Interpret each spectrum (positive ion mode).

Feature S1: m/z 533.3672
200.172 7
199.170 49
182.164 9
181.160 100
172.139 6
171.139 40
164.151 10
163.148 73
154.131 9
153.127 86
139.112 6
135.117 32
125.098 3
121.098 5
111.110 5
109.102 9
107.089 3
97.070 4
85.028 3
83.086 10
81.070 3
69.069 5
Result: Tentatively CCCCCCCCCC(CC(=O)OC(CCCCCCC)CC(=O)O)OC1OC(C)C(O)C(O)C1O or a related isomer (C28H52O9, [M+H]+). Class: Fatty Acyls. Estimated probability 0.52. Retention time: 350 s.
Fragment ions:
199.170 C12H23O2+
181.160 C12H21O+
171.139 C10H19O2+
163.148 C12H19+
153.127 C10H17O+
139.112 C9H15O+
135.117 C10H15+
109.102 C8H13+
83.086 C6H11+
69.069 C5H9+
Structure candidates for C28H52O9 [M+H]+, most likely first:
CCCCCCCCCC(CC(=O)OC(CCCCCCC)CC(=O)O)OC1OC(C)C(O)C(O)C1O: 0.26
CCCCCCCCCC(CC(=O)O)OC(=O)CC(CCCCCCC)OC1OC(C)C(O)C(O)C1O: 0.18
other: 0.56

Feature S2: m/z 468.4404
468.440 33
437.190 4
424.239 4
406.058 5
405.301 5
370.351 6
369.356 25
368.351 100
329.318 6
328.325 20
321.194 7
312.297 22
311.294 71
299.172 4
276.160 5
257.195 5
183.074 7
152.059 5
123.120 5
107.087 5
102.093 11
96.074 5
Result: Tentatively CCCCCCCCCCCCCCCCCC(=O)OCCN1C(C)(C)CC(O)CC1(C)C or a related isomer (C29H57NO3, [M+H]+). Class: Fatty Acyls. Estimated probability 0.60. Retention time: 354 s.
Fragment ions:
468.440 C29H58NO3+ (precursor)
370.351 C26H44N+
368.351 C23H46NO2+
328.325 C20H42NO2+
311.294 C20H39O2+
107.087 C8H11+
102.093 C5H12NO+
Structure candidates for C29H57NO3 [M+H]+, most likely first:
CCCCCCCCCCCCCCCCCC(=O)OCCN1C(C)(C)CC(O)CC1(C)C: 0.60
other: 0.40

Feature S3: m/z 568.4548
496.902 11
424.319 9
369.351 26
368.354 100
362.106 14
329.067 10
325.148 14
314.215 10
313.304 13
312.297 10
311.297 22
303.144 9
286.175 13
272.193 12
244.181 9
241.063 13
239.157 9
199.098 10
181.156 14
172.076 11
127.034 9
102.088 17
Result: Best ion formula, uncertain: C33H62NO6+. This scan alone may not settle the call. Estimated probability 0.73. Retention time: 360 s.
Fragment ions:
368.354 C23H46NO2+
311.297 C20H39O2+
199.098 C10H15O4+
172.076 C11H10NO+
Structure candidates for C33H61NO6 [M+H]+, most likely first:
CCCCCCCCCCCCCCCCCC(=O)OCCN1C(C)(C)CC(OC(=O)CCC(=O)O)CC1(C)C (in silico): 0.13
other: 0.87

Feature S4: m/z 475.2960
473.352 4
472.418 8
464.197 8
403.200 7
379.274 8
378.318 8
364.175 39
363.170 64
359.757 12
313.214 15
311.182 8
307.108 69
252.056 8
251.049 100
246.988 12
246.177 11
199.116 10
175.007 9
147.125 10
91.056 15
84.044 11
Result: Best ion formula, uncertain: C28H44O4P+. Retention time: 362 s.

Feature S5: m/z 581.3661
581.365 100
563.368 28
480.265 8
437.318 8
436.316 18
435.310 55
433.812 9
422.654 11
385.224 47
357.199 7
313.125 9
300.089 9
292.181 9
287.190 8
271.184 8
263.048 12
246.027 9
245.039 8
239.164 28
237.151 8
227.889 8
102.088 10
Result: Likely formula C30H54O9 ([M+Na]+, ion C30H54NaO9+). Class: Fatty Acyls. This scan alone may not settle the call. Estimated probability 0.89. Retention time: 368 s.
Fragment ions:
581.365 C30H54NaO9+ (precursor)
385.224 C20H33O7+
237.151 C14H21O3+
Structure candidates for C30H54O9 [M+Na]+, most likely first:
CCCCCCCC=CC(CC(=O)O)OC(=O)CC(CCCCCCCCC)OC1OC(C)C(O)C(O)C1O (in silico): 0.11
CCCCCCC=CCCCC(CC(=O)OC(CCCCCCC)CC(=O)O)OC1OC(C)C(O)C(O)C1O: 0.04
other: 0.85

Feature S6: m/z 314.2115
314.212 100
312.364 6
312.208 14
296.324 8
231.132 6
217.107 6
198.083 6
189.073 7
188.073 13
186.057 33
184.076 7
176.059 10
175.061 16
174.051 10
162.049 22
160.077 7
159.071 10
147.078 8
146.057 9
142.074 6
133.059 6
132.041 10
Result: Best ion formula, uncertain: C20H28NO2+. This scan alone may not settle the call. Retention time: 375 s.

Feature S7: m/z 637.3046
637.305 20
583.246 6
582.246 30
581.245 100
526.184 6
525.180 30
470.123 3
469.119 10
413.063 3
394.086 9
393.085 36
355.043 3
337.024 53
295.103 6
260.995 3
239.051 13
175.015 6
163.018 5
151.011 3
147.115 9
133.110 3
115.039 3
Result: Best ion formula, uncertain: C33H51O8P2+. Estimated probability 0.58. Retention time: 376 s.
Fragment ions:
637.305 C33H51O8P2+ (precursor)
581.245 C29H43O8P2+
525.180 C25H35O8P2+
469.119 C21H27O8P2+
393.085 C15H23O8P2+
175.015 C6H8O4P+
147.115 C11H15+
Structure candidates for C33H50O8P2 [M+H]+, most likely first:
CC(C)(C)c1ccc(OP2(=O)OCC3(CO2)COP(=O)(Oc2ccc(C(C)(C)C)cc2C(C)(C)C)OC3)c(C(C)(C)C)c1: 0.47
other: 0.53

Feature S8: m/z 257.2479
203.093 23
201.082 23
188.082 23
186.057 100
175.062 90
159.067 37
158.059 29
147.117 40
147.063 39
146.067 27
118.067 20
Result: Best ion formula, uncertain: C16H33O2+. This scan alone may not settle the call. Much of the strong signal is not assigned to this ion. Retention time: 380 s.

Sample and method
Organism or sample type: Pseudomonas aeruginosa
Instrument: microTOF LC
Genotype: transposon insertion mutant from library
Strain: PA14
Extract: ethyl acetate/methanol
Data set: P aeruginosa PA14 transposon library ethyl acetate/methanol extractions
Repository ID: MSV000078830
